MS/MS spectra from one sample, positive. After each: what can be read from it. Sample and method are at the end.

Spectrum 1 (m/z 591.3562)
Tall (33-100%)	89.059 [C4H9O2+ (*CCOCCO)] 133.086 [C6H13O3+ (*CCOCCOCCO)]
Medium (8-33%)	131.071 [C6H11O3+] 169.134 175.095 [C8H15O4+] 177.111 [C8H17O4+ (*CCOCCOCCOCCO)] 197.130 239.142 [C17H19O+] 263.140
Short (0-8%)	86.098 87.043 [C4H7O2+] 147.079 [C10H11O+] 166.085 211.142 230.111 244.123 264.148 326.171
Annotation?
Likely HO-PEG13-OH, OCCOCCOCCOCCOCCOCCOCCOCCOCCOCCOCCOCCOCCO (C26H54O14, [M+H]+). Elutes at 199 s.
Structure candidates for C26H54O14 [M+H]+, most likely first: HO-PEG13-OH, OCCOCCOCCOCCOCCOCCOCCOCCOCCOCCOCCOCCOCCO (83%); something else (17%)

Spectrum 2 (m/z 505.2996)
Tall (33-100%)	136.076 [C8H10NO+] 229.155 [C11H21N2O3+]
Medium (8-33%)	183.150 [C10H19N2O+] 230.156 249.161
Short (0-8%)	86.095 110.069 120.075 137.079 147.077 155.079 156.113 183.114 211.148 227.117 238.120 247.114 249.133
Annotation?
Tentatively CCC(C)C(NC(=O)C1CCCN1C(=O)C(NC(=O)C(N)Cc1ccc(O)cc1)C(C)CC)C(=O)O or a related isomer (C26H40N4O6, [M+H]+). Elutes at 209 s.
Structure candidates for C26H40N4O6 [M+H]+, most likely first: CCC(C)C(NC(=O)C1CCCN1C(=O)C(NC(=O)C(N)Cc1ccc(O)cc1)C(C)CC)C(=O)O (38%); CCC(C)C(NC(=O)C1CCCN1C(=O)C(CC(C)C)NC(=O)C(N)Cc1ccc(O)cc1)C(=O)O (in silico) (3%); CCC(C)C(NC(=O)C(N)Cc1ccc(O)cc1)C(=O)N1CCCC1C(=O)NC(CC(C)C)C(=O)O (in silico) (3%); something else (56%)

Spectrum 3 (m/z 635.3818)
Tall (33-100%)	89.060 [C4H9O2+ (*CCOCCO)] 133.085 [C6H13O3+ (*CCOCCOCCO)]
Medium (8-33%)	87.042 177.111 [C8H17O4+ (*CCOCCOCCOCCO)] 217.122 [C14H17O2+] 244.129 314.171
Short (0-8%)	131.069 [C6H11O3+] 134.093 183.111 195.114 211.144 229.150 245.136 [C12H21O5+] 257.111 295.188 [C17H27O4+] 315.181 [C16H27O6+] 339.204 [C15H31O8+ (*COCCOCCOCCOCCOCCOCCOCCO)]
Annotation?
Likely HO-PEG14-OH, OCCOCCOCCOCCOCCOCCOCCOCCOCCOCCOCCOCCOCCOCCO (C28H58O15, [M+H]+). Likely class: Organooxygen compounds. Elutes at 203 s.
Structure candidates for C28H58O15 [M+H]+, most likely first: HO-PEG14-OH, OCCOCCOCCOCCOCCOCCOCCOCCOCCOCCOCCOCCOCCOCCO (83%); something else (17%)

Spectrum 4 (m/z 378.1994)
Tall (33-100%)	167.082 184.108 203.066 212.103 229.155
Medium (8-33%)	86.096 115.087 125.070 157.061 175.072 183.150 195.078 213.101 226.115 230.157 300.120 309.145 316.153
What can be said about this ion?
Small ions: 115.087 C5H11N2O+, 86.096 C5H12N+. Possible markers: 86.096 (leucine or isoleucine immonium). Elutes at 199 s.

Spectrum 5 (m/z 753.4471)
Tall (33-100%)	212.104 229.156 244.130 440.249
Medium (8-33%)	201.124 [C9H17N2O3+] 211.143 230.111 230.156 [C15H20NO+] 245.135 310.216 314.205 411.262 441.261
Short (0-8%)	147.074 183.149 [C10H19N2O+] 184.107 [C8H14N3O2+] 510.329 527.249 [C22H35N6O9+]
Identity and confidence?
C35H61N8O10+; most likely C35H60N8O10 as [M+H]+. No structure assigned. Elutes at 197 s.

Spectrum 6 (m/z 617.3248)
Tall (33-100%)	183.150 [C10H19N2O+] 211.144 [C11H19N2O2+] 229.155 [C11H21N2O3+] 244.094 244.128 265.167 275.153 293.162 316.185 540.007
Medium (8-33%)	152.083 [C7H10N3O+] 155.081 [C7H11N2O2+] 230.117 [C14H16NO2+] 247.154 317.192 341.180 391.160 399.200
Best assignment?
C30H45N6O8+; most likely C30H44N6O8 as [M+H]+. No structure assigned. A better scan would help confirm this. Elutes at 209 s.
Structure candidates for C30H44N6O8 [M+H]+, most likely first: CCC(C)C(NC(=O)C1CCCN1C(=O)C(Cc1ccccc1)NC(=O)C1CCCN1C(=O)CN)C(=O)NC(CO)C(=O)O (in silico) (7%); CC(C)CC(NC(=O)C1CCCN1C(=O)C(Cc1ccccc1)NC(=O)C1CCCN1C(=O)CN)C(=O)NC(CO)C(=O)O (in silico) (3%); something else (90%)

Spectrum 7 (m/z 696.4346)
Tall (33-100%)	133.086 [C6H13O3+ (*CCOCCOCCO)] 177.112 [C8H17O4+ (*CCOCCOCCOCCO)]
Medium (8-33%)	89.059 [C4H9O2+ (*CCOCCO)] 131.072 [C6H11O3+] 134.090 175.095 [C8H15O4+] 221.136 [C10H21O5+ (*CCOCCOCCOCCOCCO)] 230.113 679.408 [C30H63O16+ loss of NH3] 696.435 [precursor]
Short (0-8%)	87.044 [C4H7O2+] 133.063 178.115 231.115 244.131 255.132 265.167 368.222 [C23H30NO3+]
What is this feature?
Likely HO-PEG15-OH, OCCOCCOCCOCCOCCOCCOCCOCCOCCOCCOCCOCCOCCOCCOCCO (C30H62O16, [M+NH4]+). Elutes at 207 s.
Structure candidates for C30H62O16 [M+NH4]+, most likely first: HO-PEG15-OH, OCCOCCOCCOCCOCCOCCOCCOCCOCCOCCOCCOCCOCCOCCOCCO (71%); something else (29%)

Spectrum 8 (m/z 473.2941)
Tall (33-100%)	215.138 [C10H19N2O3+] 243.133
Medium (8-33%)	86.096 [C5H12N+] 103.057 110.072 116.069 120.081 [C8H10N+] 129.102 [C6H13N2O+] 130.049 [C5H8NO3+] 136.082 146.062 152.105 183.151 [C10H19N2O+] 185.093 [C8H13N2O3+] 197.131 216.143 217.145 231.171 [C11H23N2O3+]
Best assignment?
C22H41N4O7+; most likely C22H40N4O7 as [M+H]+. No structure assigned. A better scan would help confirm this. Elutes at 202 s.

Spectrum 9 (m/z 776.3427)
Tall (33-100%)	203.102 411.187
Medium (8-33%)	136.078 204.107 211.146 229.154 [C11H21N2O3+] 230.110 231.118 314.170 340.150 366.163 383.194 496.277
Short (0-8%)	243.138 284.134 342.159 401.174 575.259
Which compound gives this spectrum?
C35H50N7O13+; most likely C35H49N7O13 as [M+H]+. No structure assigned. A better scan would help confirm this. Elutes at 196 s.

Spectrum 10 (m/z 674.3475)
Tall (33-100%)	217.132 226.116 245.127 [C14H17N2O2+] 430.228 527.283 674.349 [precursor]
Medium (8-33%)	116.069 120.081 [C8H10N+] 167.119 [C9H15N2O+] 197.127 215.132 246.130 247.112 302.147 316.177 341.182 410.208 528.286
What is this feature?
Tentatively CC(C)C(NC(=O)C(CO)NC(=O)C(CCC(N)=O)NC(=O)C1CCCN1C(=O)C1CCCN1C(=O)C(N)Cc1ccccc1)C(=O)O or a related isomer (C32H47N7O9, [M+H]+). A better scan would help confirm this. Elutes at 202 s.
Structure candidates for C32H47N7O9 [M+H]+, most likely first: CC(C)C(NC(=O)C(CO)NC(=O)C(CCC(N)=O)NC(=O)C1CCCN1C(=O)C1CCCN1C(=O)C(N)Cc1ccccc1)C(=O)O (65%); something else (35%)

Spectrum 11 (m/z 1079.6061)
Tall (33-100%)	1079.610 [precursor]
Medium (8-33%)	852.479 853.482 865.479
Short (0-8%)	308.196 409.240 427.254 535.329 636.374 638.346 764.427 765.433 837.494 853.415 854.490 866.489 867.479 1061.610 [C49H81N12O14+ loss of H2O]
Best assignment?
Tentatively CCC(C)C(NC(=O)C(N)CC(N)=O)C(=O)N1CCCC1C(=O)N1CCCC1C(=O)NC(CC(C)C)C(=O)NC(C(=O)NC(CCC(N)=O)C(=O)NC(C(=O)N1CCCC1C(=O)NC(C(=O)O)C(C)C)C(C)O)C(C)O or a related isomer (C49H82N12O15, [M+H]+). Elutes at 208 s.
Structure candidates for C49H82N12O15 [M+H]+, most likely first: CCC(C)C(NC(=O)C(N)CC(N)=O)C(=O)N1CCCC1C(=O)N1CCCC1C(=O)NC(CC(C)C)C(=O)NC(C(=O)NC(CCC(N)=O)C(=O)NC(C(=O)N1CCCC1C(=O)NC(C(=O)O)C(C)C)C(C)O)C(C)O (34%); CC(C)CC(NC(=O)C1CCCN1C(=O)C1CCCN1C(=O)C(CC(C)C)NC(=O)C(N)CC(N)=O)C(=O)NC(C(=O)NC(CCC(N)=O)C(=O)NC(C(=O)N1CCCC1C(=O)NC(C(=O)O)C(C)C)C(C)O)C(C)O (in silico) (3%); something else (63%)

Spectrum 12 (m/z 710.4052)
Tall (33-100%)	215.139 [C10H19N2O3+] 272.160 280.165 [C14H22N3O3+] 710.407 [precursor]
Medium (8-33%)	155.082 [C7H11N2O2+] 169.134 [C9H17N2O+] 197.128 [C10H17N2O2+] 199.108 [C9H15N2O3+] 209.093 [C10H13N2O3+] 227.103 308.161 326.171 385.243 393.249 421.244 439.254 478.265 496.277
Best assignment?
Tentatively CC(C)CC(NC(=O)C(NC(=O)C1CCCN1C(=O)C(N)CCC(=O)O)C(C)C)C(=O)NCC(=O)N1CCCC1C(=O)NC(C(=O)O)C(C)C or a related isomer (C33H55N7O10, [M+H]+). Elutes at 203 s.
Structure candidates for C33H55N7O10 [M+H]+, most likely first: CC(C)CC(NC(=O)C(NC(=O)C1CCCN1C(=O)C(N)CCC(=O)O)C(C)C)C(=O)NCC(=O)N1CCCC1C(=O)NC(C(=O)O)C(C)C (66%); something else (34%)

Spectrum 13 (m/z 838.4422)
Tall (33-100%)	365.219 594.325 838.443 [precursor]
Medium (8-33%)	230.113 337.222 366.221 440.249 577.299 595.328 609.336
Short (0-8%)	245.130 252.134 338.225 399.211 581.345 596.334 610.341 741.383 [C37H53N6O10+ loss of C4H7N3]
Which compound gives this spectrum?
Tentatively CCC(C)C(NC(=O)C1CCCN1C(=O)CNC(=O)C1CCCN1C(=O)C(Cc1ccccc1)NC(=O)C1CCCN1)C(=O)N1CCCC1C(=O)NC(CC(N)=O)C(=O)O or a related isomer (C41H59N9O10, [M+H]+). Elutes at 206 s.
Structure candidates for C41H59N9O10 [M+H]+, most likely first: CCC(C)C(NC(=O)C1CCCN1C(=O)CNC(=O)C1CCCN1C(=O)C(Cc1ccccc1)NC(=O)C1CCCN1)C(=O)N1CCCC1C(=O)NC(CC(N)=O)C(=O)O (50%); CC(C)CC(NC(=O)C1CCCN1C(=O)CNC(=O)C1CCCN1C(=O)C(Cc1ccccc1)NC(=O)C1CCCN1)C(=O)N1CCCC1C(=O)NC(CC(N)=O)C(=O)O (in silico) (5%); something else (45%)

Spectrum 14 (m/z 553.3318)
Tall (33-100%)	200.139 [C9H18N3O2+] 229.155 [C11H21N2O3+] 326.207
Medium (8-33%)	228.134 [C10H18N3O3+] 230.157 327.212
Short (0-8%)	126.054 155.120 [C8H15N2O+] 167.115 183.112 [C9H15N2O2+] 195.112 [C10H15N2O2+] 201.143 328.209
What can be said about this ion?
Tentatively CCC(C)C(NC(=O)C(N)CC(N)=O)C(=O)N1CCCC1C(=O)N1CCCC1C(=O)NC(CC(C)C)C(=O)O or a related isomer (C26H44N6O7, [M+H]+). Elutes at 202 s.
Structure candidates for C26H44N6O7 [M+H]+, most likely first: CCC(C)C(NC(=O)C(N)CC(N)=O)C(=O)N1CCCC1C(=O)N1CCCC1C(=O)NC(CC(C)C)C(=O)O (30%); CCC(C)C(NC(=O)C1CCCN1C(=O)C1CCCN1C(=O)C(NC(=O)C(N)CC(N)=O)C(C)CC)C(=O)O (in silico) (10%); something else (60%)

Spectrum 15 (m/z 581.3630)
Tall (33-100%)	169.134 [C9H17N2O+] 197.127 [C10H17N2O2+] 215.138 [C10H19N2O3+] 230.112 [C9H16N3O4+] 272.157
Medium (8-33%)	127.086 [C6H11N2O+] 129.101 [C6H13N2O+] 156.083 [C11H10N+] 186.125 213.087 217.087 226.156 [C11H20N3O2+] 229.157 284.126 310.212 [C16H28N3O3+] 367.230 534.223 581.367 [precursor]
Best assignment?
Tentatively CC(C)CC(NC(=O)C(NC(=O)C1CCCN1)C(C)C)C(=O)NCC(=O)N1CCCC1C(=O)NC(C(=O)O)C(C)C or a related isomer (C28H48N6O7, [M+H]+). Elutes at 201 s.
Structure candidates for C28H48N6O7 [M+H]+, most likely first: CC(C)CC(NC(=O)C(NC(=O)C1CCCN1)C(C)C)C(=O)NCC(=O)N1CCCC1C(=O)NC(C(=O)O)C(C)C (41%); something else (59%)

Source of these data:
Mass spectrometer: maXis
Setting: bioreactor
Time: 12 h
Title: Bile Acid Bioreactor Samples
Keywords: Bile Acids
